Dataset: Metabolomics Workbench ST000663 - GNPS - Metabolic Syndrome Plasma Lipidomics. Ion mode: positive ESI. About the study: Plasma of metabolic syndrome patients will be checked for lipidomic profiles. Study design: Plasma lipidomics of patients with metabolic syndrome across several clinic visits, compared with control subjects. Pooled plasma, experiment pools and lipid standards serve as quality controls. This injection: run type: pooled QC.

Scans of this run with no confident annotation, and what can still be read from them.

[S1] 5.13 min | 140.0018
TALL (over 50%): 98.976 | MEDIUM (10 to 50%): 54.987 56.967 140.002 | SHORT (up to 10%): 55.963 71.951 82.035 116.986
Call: Likely inorganic or metal-containing ion.

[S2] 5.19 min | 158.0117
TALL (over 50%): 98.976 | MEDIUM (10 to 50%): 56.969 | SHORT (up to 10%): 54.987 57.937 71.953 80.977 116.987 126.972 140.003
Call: Likely inorganic or metal-containing ion.

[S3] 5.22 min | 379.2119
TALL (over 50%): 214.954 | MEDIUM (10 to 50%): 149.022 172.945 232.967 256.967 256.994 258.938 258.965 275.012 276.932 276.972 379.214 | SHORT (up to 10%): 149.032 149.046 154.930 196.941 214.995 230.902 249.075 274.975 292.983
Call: Ion formula probably C21H31O6+. Another ion of the same compound would help confirm this. Much of the strong signal is not assigned to this ion.

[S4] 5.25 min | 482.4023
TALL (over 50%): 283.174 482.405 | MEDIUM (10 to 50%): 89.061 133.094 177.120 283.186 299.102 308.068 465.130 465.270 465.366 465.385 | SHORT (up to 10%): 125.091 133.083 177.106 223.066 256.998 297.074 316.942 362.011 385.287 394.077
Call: Ion formula probably C25H56NO7+. This scan alone may not settle the call.

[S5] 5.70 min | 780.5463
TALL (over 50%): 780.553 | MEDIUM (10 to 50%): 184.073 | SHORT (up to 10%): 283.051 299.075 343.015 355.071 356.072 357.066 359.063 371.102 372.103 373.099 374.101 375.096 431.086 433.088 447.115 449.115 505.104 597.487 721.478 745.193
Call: Probably PC 36:5, C44H78NO8P, as [M+H]+. This scan alone may not settle the call.
Assigned peaks: m/z 184.073 C5H15NO4P+; m/z 283.051 C16H12O3P+; m/z 371.102 C20H20O5P+; m/z 721.478 C41H70O8P+ (C3H9N lost); m/z 780.553 C44H79NO8P+ (precursor)

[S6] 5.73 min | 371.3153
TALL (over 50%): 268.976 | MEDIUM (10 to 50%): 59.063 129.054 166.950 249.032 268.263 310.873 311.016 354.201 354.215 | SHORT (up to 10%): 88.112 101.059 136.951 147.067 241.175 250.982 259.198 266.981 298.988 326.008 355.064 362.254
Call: Ion formula probably C22H43O4+. The call may need more than this one scan.

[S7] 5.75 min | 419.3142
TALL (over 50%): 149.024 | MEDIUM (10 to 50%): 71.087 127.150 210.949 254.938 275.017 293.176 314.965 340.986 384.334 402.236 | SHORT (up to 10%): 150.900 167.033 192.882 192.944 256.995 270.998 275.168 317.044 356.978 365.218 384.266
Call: C26H43O4+; most likely C26H42O4 as [M+H]+. No structure assigned.

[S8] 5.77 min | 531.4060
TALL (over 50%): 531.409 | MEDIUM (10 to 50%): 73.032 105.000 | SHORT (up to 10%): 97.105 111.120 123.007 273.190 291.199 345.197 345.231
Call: C30H59O5S+; most likely C30H58O5S as [M+H]+. No structure assigned.

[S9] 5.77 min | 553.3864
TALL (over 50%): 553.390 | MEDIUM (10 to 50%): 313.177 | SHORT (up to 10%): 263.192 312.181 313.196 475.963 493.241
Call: The ion is C30H58NaO5S+. Another ion of the same compound would help confirm this.

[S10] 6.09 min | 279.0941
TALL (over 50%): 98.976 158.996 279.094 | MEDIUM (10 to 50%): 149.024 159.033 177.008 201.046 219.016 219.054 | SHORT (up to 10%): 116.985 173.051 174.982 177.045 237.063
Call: The ion is C18H16OP+. Much of the strong signal is not assigned to this ion.

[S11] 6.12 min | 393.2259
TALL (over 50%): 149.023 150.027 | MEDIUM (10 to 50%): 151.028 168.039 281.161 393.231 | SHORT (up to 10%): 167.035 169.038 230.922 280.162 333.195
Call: Ion formula probably C22H33O6+. The call may need more than this one scan.

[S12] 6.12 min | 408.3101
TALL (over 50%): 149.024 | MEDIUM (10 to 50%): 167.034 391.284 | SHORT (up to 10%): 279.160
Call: C24H42NO4+; most likely C24H38O4 as [M+NH4]+. No structure assigned. Class: Benzene and substituted derivatives.
Candidates for C24H38O4 [M+NH4]+, with the chance of each: 0.30 Bis(2-ethylhexyl) terephthalate, CCCCC(CC)COC(=O)c1ccc(C(=O)OCC(CC)CCCC)cc1; 0.09 bis(2-ethylhexyl) benzene-1,3-dicarboxylate, CCCCC(CC)COC(=O)c1cccc(C(=O)OCC(CC)CCCC)c1; 0.06 dioctyl benzene-1,4-dicarboxylate, CCCCCCCCOC(=O)c1ccc(C(=O)OCCCCCCCC)cc1; 0.04 bis(6-methylheptyl) benzene-1,3-dicarboxylate, CC(C)CCCCCOC(=O)c1cccc(C(=O)OCCCCCC(C)C)c1; 0.04 dioctyl benzene-1,3-dicarboxylate, CCCCCCCCOC(=O)c1cccc(C(=O)OCCCCCCCC)c1; 0.47 none of these
Assigned peaks: m/z 149.024 C8H5O3+; m/z 167.034 C8H7O4+; m/z 279.160 C16H23O4+; m/z 391.284 C24H39O4+ (NH3 lost)

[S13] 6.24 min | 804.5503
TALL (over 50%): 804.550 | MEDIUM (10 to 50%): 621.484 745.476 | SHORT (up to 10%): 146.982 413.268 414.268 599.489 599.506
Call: C44H80NNaO8P+; most likely C44H80NO8P as [M+Na]+. No structure assigned. Class: Glycerophospholipids.
Assigned peaks: m/z 146.982 C2H5NaO4P+; m/z 599.506 C39H67O4+; m/z 745.476 C41H71NaO8P+ (C3H9N lost); m/z 804.550 C44H80NNaO8P+ (precursor)

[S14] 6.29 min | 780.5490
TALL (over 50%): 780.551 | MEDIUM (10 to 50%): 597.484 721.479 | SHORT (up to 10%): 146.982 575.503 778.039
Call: Tentatively the lipid PC 34:2 (C42H80NO8P, [M+Na]+). This scan alone may not settle the call.
Assigned peaks: m/z 146.982 C2H5NaO4P+; m/z 721.479 C39H71NaO8P+ (C3H9N lost); m/z 780.551 C42H80NNaO8P+ (precursor)

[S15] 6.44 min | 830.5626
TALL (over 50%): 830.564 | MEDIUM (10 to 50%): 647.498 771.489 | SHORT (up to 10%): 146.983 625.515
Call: C46H82NNaO8P+; most likely C46H82NO8P as [M+Na]+. No structure assigned. Class: Glycerophospholipids.
Assigned peaks: m/z 771.489 C43H73NaO8P+ (C3H9N lost); m/z 830.564 C46H82NNaO8P+ (precursor)
